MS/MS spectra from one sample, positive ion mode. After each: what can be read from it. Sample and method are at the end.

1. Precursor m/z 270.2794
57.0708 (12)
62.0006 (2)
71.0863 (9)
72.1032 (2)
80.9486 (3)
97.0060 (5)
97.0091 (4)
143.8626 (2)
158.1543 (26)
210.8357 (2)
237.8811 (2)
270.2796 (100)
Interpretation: Ion formula C17H36NO+; adduct and structure open. A better scan would help confirm this. Confidence 0.97. RT = 3.9 min CE 27.5.
Annotated peaks: m/z 270.2796 precursor; m/z 158.1543 C9H20NO+ (loss of C8H16); m/z 71.0863 C5H11+ (loss of C12H25NO); m/z 57.0708 C4H9+

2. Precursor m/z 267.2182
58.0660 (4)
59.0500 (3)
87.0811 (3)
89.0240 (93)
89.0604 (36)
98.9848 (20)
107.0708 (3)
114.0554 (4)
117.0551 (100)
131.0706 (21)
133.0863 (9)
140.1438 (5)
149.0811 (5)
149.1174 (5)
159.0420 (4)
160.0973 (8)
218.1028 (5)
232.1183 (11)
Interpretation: Small ions: 149.1174 C7H17O3+. The spectrum may be mixed. RT = 0.9 min CE 27.5.

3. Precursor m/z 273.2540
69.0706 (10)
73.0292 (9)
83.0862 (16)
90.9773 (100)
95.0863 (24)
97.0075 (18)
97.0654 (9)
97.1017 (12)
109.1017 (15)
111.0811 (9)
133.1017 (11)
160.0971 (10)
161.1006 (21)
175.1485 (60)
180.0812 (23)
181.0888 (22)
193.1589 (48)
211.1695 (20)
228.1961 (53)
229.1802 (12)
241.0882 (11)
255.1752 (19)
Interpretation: Ion formula probably C15H33N2O2+. This spectrum alone may not be enough to confirm it. RT = 0.9 min CE 27.5.

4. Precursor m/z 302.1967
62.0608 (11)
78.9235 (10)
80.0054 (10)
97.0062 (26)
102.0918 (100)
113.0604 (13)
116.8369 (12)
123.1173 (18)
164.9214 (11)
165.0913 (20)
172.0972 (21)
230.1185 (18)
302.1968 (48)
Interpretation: Ion formula probably C15H28NO5+. Confidence 0.62. The spectrum may be mixed. RT = 1.2 min CE 27.5.
Annotated peaks: m/z 302.1968 precursor; m/z 172.0972 C8H14NO3+ (loss of C7H14O2); m/z 165.0913 C10H13O2+ (loss of C5H15NO3); m/z 123.1173 C9H15+ (loss of C6H13NO5); m/z 113.0604 C6H9O2+ (loss of C9H19NO3); m/z 102.0918 C5H12NO+; m/z 62.0608 C2H8NO+
Structure candidates for C15H27NO5 [M+H]+, most likely first: CC1(C)CC(OC(=O)CCC(=O)O)CC(C)(C)N1CCO (0.13); CCON1C(C)(C)CC(OC(=O)CCC(=O)O)CC1(C)C (0.03); something else (0.84)

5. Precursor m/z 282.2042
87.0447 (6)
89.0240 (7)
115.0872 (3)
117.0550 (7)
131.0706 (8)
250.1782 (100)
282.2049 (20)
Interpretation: Ranked ion formulas (unconfirmed): C14H29NNaO3+, score 0.20. Precursor loses CH4O to 250.1782. Small ions: 131.0706 C6H11O3+, 117.0550 C5H9O3+, 89.0240 C3H5O3+, 87.0447 C4H7O2+. RT = 0.9 min CE 27.5.

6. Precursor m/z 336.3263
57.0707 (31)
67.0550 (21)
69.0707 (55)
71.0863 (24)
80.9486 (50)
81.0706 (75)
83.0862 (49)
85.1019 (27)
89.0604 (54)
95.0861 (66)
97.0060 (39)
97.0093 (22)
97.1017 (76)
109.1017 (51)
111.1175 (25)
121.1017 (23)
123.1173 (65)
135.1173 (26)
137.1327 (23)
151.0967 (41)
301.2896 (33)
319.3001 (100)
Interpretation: Tentatively the lipid FA 22:2 amide (C22H41NO, [M+H]+). Confidence 0.61. RT = 5.8 min CE 27.5.
Annotated peaks: m/z 319.3001 C22H39O+ (loss of NH3); m/z 301.2896 C22H37+ (loss of H2O + NH3); m/z 137.1327 C10H17+ (loss of C12H25NO); m/z 135.1173 C10H15+; m/z 123.1173 C9H15+; m/z 121.1017 C9H13+; m/z 111.1175 C8H15+; m/z 109.1017 C8H13+; m/z 97.1017 C7H13+; m/z 95.0861 C7H11+; m/z 85.1019 C6H13+; m/z 83.0862 C6H11+; m/z 81.0706 C6H9+; m/z 71.0863 C5H11+; m/z 69.0707 C5H9+; m/z 67.0550 C5H7+; m/z 57.0707 C4H9+

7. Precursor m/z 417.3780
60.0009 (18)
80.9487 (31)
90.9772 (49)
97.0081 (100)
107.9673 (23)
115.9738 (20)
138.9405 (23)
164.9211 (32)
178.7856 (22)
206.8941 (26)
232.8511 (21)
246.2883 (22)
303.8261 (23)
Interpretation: Ion formula probably C24H50NO4+. What was isolated is the M+1 isotope of that ion. RT = 4.8 min CE 27.5.

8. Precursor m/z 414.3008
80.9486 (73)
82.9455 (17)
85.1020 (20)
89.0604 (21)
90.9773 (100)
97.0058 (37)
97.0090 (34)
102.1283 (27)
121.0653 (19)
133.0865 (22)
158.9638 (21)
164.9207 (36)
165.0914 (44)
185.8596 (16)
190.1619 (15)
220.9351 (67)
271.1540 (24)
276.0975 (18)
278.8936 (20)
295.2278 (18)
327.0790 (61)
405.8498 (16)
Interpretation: Small ions: 165.0914 C10H13O2+, 133.0865 C6H13O3+, 121.0653 C8H9O+, 102.1283 C6H16N+. Possible markers: 133.0865 (polyethylene glycol unit). The spectrum may be mixed. RT = 2.9 min CE 27.5.

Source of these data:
Instrument: Thermo Q Exactive Orbitrap
Study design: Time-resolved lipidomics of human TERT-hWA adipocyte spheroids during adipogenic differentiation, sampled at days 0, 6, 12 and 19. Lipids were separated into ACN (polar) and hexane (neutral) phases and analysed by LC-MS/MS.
Run type: blank
Method: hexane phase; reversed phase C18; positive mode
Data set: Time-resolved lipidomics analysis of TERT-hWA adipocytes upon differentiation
